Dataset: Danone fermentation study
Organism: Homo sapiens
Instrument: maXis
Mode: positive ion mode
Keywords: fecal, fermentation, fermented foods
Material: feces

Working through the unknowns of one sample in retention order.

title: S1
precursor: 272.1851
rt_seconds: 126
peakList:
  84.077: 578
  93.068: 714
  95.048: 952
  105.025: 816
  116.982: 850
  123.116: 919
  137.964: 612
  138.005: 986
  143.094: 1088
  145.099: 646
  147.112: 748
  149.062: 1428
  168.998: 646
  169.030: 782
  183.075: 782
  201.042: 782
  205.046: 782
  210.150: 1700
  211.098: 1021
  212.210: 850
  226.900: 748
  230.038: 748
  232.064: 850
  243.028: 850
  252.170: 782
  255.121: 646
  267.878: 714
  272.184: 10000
Best ion formula, uncertain: C14H26NO4+. This scan alone may not settle the call.

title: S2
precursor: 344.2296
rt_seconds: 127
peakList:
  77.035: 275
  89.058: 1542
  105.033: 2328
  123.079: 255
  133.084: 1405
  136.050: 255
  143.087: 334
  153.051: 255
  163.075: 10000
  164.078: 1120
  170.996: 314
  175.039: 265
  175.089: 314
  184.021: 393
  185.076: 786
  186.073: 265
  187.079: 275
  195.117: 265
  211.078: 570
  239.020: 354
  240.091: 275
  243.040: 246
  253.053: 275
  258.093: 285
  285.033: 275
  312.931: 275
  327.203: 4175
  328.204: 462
[M+NH4]+ of C14H30O8; best candidate, uncertain: heptaethylene glycol, OCCOCCOCCOCCOCCOCCOCCO. This scan alone may not settle the call. Confidence 0.52.
Ranked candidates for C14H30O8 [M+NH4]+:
heptaethylene glycol, OCCOCCOCCOCCOCCOCCOCCO 0.52
other 0.48
Assigned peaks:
105.033 C7H5O+
163.075 C10H11O2+ (loss of C4H23NO6)
327.203 C14H31O8+ (loss of NH3)

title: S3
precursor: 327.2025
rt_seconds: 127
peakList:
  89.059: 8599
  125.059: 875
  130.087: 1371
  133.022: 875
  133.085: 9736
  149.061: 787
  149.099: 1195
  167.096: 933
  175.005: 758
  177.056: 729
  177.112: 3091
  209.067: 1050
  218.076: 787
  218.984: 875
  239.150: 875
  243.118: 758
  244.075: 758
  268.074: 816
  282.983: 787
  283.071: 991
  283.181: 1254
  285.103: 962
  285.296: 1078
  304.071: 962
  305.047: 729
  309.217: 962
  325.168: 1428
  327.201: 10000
Best ion formula, uncertain: C14H31O8+.

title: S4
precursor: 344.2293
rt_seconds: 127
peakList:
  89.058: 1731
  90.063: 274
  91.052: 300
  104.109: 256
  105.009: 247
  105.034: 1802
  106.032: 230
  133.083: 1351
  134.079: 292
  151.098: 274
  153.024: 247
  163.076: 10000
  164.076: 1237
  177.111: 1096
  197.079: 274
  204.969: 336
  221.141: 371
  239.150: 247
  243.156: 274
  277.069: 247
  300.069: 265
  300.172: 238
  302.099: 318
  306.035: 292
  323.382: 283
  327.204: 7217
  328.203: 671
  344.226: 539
Best ion formula, uncertain: C14H34NO8+. This scan alone may not settle the call.

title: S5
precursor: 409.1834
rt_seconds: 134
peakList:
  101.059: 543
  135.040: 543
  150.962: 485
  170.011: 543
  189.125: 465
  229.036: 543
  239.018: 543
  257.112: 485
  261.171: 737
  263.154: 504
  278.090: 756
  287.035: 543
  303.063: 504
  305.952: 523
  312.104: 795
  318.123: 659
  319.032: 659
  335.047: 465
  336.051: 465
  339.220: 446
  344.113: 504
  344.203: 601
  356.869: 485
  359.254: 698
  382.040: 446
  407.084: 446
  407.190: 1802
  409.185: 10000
Composition C19H30NaO8+; not identified further. Another ion of the same compound would help confirm this.

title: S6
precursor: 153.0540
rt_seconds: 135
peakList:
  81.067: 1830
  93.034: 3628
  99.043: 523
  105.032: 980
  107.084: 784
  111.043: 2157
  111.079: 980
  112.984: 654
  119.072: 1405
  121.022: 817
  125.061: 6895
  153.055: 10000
Composition C8H9O3+; not identified further. This scan alone may not settle the call.

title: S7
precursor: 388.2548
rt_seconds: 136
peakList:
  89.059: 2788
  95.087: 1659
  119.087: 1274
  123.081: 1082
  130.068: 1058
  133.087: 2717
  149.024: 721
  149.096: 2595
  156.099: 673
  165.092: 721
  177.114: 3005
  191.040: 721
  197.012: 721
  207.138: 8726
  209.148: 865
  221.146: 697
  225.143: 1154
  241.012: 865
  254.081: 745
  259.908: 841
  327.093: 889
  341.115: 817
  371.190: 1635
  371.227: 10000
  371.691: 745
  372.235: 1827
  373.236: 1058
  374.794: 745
Best ion formula, uncertain: C16H38NO9+. This scan alone may not settle the call. Confidence 0.75.
Assigned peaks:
89.059 C4H9O2+
123.081 C8H11O+
149.096 C10H13O+
177.114 C11H15NO+•
207.138 C13H19O2+ (loss of C3H19NO7)
371.227 C16H35O9+ (loss of NH3)

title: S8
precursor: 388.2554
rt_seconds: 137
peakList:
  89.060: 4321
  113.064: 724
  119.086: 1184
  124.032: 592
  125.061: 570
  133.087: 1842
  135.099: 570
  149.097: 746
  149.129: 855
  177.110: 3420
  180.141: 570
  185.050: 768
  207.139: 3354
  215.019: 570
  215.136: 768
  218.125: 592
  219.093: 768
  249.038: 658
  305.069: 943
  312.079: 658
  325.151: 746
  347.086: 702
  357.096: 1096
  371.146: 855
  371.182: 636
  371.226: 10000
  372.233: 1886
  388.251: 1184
Likely Octaethylene glycol, OCCOCCOCCOCCOCCOCCOCCOCCO (C16H34O9, [M+NH4]+). This scan alone may not settle the call. Confidence 0.78.
Ranked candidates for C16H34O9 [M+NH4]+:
Octaethylene glycol, OCCOCCOCCOCCOCCOCCOCCOCCO 0.78
other 0.22
Assigned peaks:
89.060 C4H9O2+ (piece *CCOCCO)
119.086 C9H11+
149.097 C10H13O+
371.226 C16H35O9+ (loss of NH3)
388.251 C16H38NO9+ precursor

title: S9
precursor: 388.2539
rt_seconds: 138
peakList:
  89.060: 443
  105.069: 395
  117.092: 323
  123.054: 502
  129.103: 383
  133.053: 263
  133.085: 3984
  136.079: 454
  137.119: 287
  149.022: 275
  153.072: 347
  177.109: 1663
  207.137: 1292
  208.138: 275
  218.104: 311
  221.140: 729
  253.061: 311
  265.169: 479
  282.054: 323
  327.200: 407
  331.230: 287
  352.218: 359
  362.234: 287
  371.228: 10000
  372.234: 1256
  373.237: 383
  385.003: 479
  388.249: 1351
Likely Octaethylene glycol, OCCOCCOCCOCCOCCOCCOCCOCCO (C16H34O9, [M+NH4]+). This scan alone may not settle the call. Confidence 0.78.
Ranked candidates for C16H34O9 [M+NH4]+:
Octaethylene glycol, OCCOCCOCCOCCOCCOCCOCCOCCO 0.78
other 0.22
Assigned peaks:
89.060 C4H9O2+ (piece *CCOCCO)
133.085 C6H13O3+ (piece *CCOCCOCCO)
207.137 C13H19O2+ (loss of C3H19NO7)
327.200 C14H31O8+ (piece *OCCOCCOCCOCCOCCOCCOCCO)
371.228 C16H35O9+ (loss of NH3)
388.249 C16H38NO9+ precursor

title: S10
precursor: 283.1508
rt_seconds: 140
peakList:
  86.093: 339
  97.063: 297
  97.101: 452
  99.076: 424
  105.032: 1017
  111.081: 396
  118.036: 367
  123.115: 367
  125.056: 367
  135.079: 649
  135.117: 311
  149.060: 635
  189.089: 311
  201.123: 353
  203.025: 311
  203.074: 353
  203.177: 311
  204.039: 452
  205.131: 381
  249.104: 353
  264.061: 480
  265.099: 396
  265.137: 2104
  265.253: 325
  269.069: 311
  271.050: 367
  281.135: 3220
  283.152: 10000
Fragments with one fitting formula: 111.081 C7H11O+, 97.101 C7H13+. No confident formula. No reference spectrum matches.

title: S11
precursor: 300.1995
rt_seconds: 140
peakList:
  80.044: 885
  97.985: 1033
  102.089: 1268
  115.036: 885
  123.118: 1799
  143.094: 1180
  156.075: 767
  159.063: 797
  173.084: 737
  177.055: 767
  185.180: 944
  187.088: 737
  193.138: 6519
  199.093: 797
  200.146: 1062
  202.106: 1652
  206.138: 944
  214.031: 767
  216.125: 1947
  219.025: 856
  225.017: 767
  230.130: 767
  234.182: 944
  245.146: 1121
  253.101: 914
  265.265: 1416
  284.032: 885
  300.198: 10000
Fragments with one fitting formula: 123.118 C9H15+. No confident formula. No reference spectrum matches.

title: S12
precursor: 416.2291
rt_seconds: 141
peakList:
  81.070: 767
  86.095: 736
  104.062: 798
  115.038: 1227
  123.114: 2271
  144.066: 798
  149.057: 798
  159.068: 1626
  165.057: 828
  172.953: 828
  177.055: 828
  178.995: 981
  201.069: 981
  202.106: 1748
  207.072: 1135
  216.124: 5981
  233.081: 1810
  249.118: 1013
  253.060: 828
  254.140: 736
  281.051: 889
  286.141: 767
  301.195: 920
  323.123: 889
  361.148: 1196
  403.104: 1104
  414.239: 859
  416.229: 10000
Best ion formula, uncertain: C20H34NO8+. This scan alone may not settle the call.

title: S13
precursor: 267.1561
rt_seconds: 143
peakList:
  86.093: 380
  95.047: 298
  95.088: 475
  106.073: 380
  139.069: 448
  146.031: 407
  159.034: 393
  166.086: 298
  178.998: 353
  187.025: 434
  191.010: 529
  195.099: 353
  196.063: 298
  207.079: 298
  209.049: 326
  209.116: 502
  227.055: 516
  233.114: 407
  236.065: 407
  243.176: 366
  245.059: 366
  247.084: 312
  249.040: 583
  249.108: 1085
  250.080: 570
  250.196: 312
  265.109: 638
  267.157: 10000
Best ion formula, uncertain: C13H24NaO4+. This scan alone may not settle the call.

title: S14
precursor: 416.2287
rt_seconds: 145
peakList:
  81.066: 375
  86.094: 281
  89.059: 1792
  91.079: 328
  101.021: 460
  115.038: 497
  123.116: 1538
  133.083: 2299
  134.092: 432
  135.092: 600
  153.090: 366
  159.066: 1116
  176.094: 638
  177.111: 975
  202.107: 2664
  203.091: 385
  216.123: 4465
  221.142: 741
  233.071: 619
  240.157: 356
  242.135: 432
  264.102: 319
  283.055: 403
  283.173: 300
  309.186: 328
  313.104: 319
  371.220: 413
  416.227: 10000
Likely formula C20H33NO8 ([M+H]+, ion C20H34NO8+). This scan alone may not settle the call. Confidence 0.86.
Assigned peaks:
89.059 C4H9O2+
115.038 C5H7O3+
123.116 C9H15+
153.090 C9H13O2+
159.066 C7H11O4+
202.107 C9H16NO4+
203.091 C9H15O5+
216.123 C10H18NO4+
221.142 C13H19NO2+•
416.227 C20H34NO8+ precursor

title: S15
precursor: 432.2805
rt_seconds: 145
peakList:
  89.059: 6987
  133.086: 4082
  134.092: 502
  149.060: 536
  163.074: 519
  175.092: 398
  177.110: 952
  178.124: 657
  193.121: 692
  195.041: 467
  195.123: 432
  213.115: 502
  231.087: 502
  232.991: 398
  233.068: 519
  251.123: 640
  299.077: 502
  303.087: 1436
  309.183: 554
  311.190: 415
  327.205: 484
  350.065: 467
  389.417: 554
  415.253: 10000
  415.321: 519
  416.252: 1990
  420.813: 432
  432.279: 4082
[M+NH4]+ of C18H38O10; best candidate, uncertain: Nonaethylene glycol, OCCOCCOCCOCCOCCOCCOCCOCCOCCO. Another ion of the same compound would help confirm this. Confidence 0.55.
Assigned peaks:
89.059 C4H9O2+
133.086 C6H13O3+
149.060 C9H9O2+
163.074 C10H11O2+
193.121 C12H17O2+
195.123 C8H19O5+
231.087 C10H15O6+
415.253 C18H39O10+ (loss of NH3)
432.279 C18H42NO10+ precursor
